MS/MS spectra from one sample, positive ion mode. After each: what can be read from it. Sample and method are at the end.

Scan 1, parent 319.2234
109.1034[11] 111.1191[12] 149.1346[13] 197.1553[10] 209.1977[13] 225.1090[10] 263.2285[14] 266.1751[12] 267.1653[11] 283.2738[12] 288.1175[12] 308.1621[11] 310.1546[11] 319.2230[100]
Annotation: Ion formula probably C18H32NaO3+. This ion alone may not settle the call. Much of the strong signal is not assigned to this ion. RT 6.8 min.

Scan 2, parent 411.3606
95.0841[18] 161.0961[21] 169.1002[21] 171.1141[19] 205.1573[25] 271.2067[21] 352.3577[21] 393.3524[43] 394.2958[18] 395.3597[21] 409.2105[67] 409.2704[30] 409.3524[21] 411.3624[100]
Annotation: No annotation. RT 7.0 min.

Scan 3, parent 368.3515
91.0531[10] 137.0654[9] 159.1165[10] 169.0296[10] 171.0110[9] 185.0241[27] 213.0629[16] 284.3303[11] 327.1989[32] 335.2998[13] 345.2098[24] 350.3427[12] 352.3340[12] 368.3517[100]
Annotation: Small ions: 159.1165 C12H15+. RT 6.4 min.

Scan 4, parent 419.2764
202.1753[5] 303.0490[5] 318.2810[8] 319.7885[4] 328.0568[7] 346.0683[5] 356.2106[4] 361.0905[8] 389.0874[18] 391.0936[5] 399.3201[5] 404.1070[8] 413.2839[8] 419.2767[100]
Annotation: Ion formula probably C23H40NaO5+. This ion alone may not settle the call. RT 6.8 min.

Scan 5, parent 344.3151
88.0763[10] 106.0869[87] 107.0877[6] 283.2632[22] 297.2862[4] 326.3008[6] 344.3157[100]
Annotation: Ion formula probably C20H42NO3+. This scan alone may not settle the call. Confidence 0.59. RT 6.8 min.

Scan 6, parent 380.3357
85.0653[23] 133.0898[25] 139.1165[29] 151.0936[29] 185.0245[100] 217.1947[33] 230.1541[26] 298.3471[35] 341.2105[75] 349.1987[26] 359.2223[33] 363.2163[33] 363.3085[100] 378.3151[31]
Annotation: Ion formula probably C20H46NO5+. This scan alone may not settle the call. Much of the strong signal is not assigned to this ion. RT 6.9 min.

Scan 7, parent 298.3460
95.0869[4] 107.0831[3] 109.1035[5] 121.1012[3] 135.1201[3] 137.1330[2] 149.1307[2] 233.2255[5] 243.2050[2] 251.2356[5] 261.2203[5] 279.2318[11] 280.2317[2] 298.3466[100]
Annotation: No annotation. RT 6.8 min.

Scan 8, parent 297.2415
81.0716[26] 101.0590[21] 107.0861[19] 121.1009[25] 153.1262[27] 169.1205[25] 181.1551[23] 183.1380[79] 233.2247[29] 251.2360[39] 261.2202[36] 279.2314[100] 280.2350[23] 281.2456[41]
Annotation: Ion formula probably C18H33O3+. Confidence 0.85. RT 6.8 min.

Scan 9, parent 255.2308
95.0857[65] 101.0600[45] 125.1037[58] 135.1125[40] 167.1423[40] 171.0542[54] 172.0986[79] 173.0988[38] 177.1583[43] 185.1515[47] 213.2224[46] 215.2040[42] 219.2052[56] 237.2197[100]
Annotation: Ion formula probably C16H31O2+. Much of the strong signal is not assigned to this ion. RT 6.9 min.

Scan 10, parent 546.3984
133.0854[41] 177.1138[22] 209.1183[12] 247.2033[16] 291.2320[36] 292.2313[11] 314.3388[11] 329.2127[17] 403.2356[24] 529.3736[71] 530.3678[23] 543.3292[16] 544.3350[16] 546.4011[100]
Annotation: Ion formula C29H56NO8+; adduct and structure open. This scan alone may not settle the call. RT 6.7 min.

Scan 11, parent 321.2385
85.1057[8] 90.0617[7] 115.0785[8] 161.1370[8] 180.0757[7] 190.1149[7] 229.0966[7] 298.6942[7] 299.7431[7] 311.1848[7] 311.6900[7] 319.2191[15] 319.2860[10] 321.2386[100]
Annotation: Ion formula probably C18H34NaO3+. This ion alone may not settle the call. RT 6.9 min.

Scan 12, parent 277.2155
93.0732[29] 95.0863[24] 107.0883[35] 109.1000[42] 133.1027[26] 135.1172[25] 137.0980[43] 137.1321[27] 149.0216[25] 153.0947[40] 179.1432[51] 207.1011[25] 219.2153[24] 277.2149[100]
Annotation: Ion formula probably C18H29O2+. Much of the strong signal is not assigned to this ion. RT 6.4 min.

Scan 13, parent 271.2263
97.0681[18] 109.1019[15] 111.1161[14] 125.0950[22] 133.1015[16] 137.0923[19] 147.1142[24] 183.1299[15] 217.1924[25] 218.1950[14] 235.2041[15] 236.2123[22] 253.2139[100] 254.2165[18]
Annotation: Ion formula probably C16H31O3+. RT 6.9 min.

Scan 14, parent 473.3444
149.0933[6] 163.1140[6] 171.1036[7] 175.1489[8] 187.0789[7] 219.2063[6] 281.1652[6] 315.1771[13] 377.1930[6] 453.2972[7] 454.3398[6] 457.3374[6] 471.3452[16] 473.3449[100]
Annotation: Ion formula probably C24H50NaO7+. This ion alone may not settle the call. RT 6.9 min.

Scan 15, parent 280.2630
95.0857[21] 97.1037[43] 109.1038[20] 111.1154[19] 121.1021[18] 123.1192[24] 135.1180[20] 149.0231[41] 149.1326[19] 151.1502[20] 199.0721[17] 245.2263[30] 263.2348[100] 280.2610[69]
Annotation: Neutral losses: H2O + NH3 to 245.2263. Small ions: 149.1326 C11H17+, 121.1021 C9H13+, 95.0857 C7H11+. RT 7.0 min.

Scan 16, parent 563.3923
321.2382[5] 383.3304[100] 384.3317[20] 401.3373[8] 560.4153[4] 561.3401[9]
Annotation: Ion formula probably C33H55O7+. This scan alone may not settle the call. Confidence 0.51. RT 7.0 min.

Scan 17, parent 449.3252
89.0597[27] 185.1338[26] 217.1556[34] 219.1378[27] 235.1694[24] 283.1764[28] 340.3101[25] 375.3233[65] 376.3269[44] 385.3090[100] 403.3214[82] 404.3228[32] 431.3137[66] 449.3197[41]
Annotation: Ion formula probably C27H45O5+. Confidence 0.55. RT 6.9 min.

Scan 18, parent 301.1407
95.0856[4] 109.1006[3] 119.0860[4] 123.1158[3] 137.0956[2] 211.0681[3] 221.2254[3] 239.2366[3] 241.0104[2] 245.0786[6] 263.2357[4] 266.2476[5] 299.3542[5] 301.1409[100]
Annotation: Ion formula probably C16H22NaO4+. RT 6.5 min.

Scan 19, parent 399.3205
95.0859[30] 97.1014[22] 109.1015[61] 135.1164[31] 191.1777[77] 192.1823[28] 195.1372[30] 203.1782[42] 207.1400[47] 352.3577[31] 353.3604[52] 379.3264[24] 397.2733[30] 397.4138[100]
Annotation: Small ions: 135.1164 C10H15+, 109.1015 C8H13+, 97.1014 C7H13+, 95.0859 C7H11+. RT 7.0 min.

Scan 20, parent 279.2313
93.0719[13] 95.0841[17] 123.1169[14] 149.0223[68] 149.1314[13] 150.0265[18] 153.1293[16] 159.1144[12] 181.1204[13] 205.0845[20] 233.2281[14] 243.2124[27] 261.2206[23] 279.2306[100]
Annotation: Ion formula probably C18H31O2+. This scan alone may not settle the call. RT 6.7 min.

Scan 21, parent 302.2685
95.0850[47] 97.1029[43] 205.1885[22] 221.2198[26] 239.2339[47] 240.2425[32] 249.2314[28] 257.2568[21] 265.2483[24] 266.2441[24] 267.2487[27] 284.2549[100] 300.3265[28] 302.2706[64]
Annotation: Ion formula probably C17H36NO3+. This scan alone may not settle the call. Much of the strong signal is not assigned to this ion. RT 6.5 min.

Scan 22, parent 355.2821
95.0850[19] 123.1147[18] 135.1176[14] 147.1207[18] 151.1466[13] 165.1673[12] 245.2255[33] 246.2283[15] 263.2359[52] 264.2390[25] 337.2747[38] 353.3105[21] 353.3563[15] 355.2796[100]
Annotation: Small ions: 135.1176 C10H15+, 95.0850 C7H11+. RT 7.0 min.

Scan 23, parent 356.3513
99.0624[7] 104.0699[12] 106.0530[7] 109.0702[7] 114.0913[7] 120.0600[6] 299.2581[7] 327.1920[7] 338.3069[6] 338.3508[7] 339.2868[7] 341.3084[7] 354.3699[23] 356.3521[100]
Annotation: Small ions: 104.0699 C4H10NO2+. RT 6.9 min.

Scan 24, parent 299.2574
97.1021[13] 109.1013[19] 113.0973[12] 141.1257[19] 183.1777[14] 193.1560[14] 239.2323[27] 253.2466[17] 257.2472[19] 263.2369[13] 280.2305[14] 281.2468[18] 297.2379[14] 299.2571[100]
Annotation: Fragments: 281.2468 C18H33O2+, 263.2369 C18H31O+, 257.2472 C16H33O2+, 109.1013 C8H13+, 97.1021 C7H13+. Ion formula probably C18H35O3+. RT 6.9 min.

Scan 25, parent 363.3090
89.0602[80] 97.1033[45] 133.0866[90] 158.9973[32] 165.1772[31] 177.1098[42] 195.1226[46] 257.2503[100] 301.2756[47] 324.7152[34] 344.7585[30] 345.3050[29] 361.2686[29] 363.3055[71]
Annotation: Small ions: 133.0866 C6H13O3+, 89.0602 C4H9O2+. RT 6.9 min.

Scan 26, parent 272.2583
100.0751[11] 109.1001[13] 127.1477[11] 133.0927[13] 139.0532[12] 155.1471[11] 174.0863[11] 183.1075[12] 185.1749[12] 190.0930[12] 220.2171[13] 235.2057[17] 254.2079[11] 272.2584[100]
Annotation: Ion formula C16H34NO2+; adduct and structure open. RT 6.8 min.

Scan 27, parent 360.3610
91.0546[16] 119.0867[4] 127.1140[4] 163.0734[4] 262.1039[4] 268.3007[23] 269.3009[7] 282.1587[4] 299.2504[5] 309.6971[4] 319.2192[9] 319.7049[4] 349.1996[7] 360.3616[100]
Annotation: [M]+ of C25H46N; a weak lead is Cetalkonium, CCCCCCCCCCCCCCCC[N+](C)(C)Cc1ccccc1 or something close to it. RT 6.8 min.

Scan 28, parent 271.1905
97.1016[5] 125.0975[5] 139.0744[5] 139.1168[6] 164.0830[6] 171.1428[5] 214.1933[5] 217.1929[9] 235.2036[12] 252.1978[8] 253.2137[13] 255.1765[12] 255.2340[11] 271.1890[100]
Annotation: Ion formula probably C15H27O4+. The call may need more than this one scan. RT 6.4 min.

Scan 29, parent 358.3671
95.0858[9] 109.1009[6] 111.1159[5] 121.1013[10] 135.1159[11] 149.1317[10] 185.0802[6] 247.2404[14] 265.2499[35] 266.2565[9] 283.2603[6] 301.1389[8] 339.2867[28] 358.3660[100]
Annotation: Ion formula probably C22H48NO2+. This scan alone may not settle the call. RT 6.5 min.

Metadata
Organism: Homo sapiens
Instrument: maXis
Study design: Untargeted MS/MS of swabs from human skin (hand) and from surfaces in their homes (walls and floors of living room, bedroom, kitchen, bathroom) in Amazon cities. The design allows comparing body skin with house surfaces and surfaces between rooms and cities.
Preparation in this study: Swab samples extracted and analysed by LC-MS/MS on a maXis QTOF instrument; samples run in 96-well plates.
Material: skin of right hand
Title: Amazon skin and environmental samples
Tags: Amazon, skin, environment
Repository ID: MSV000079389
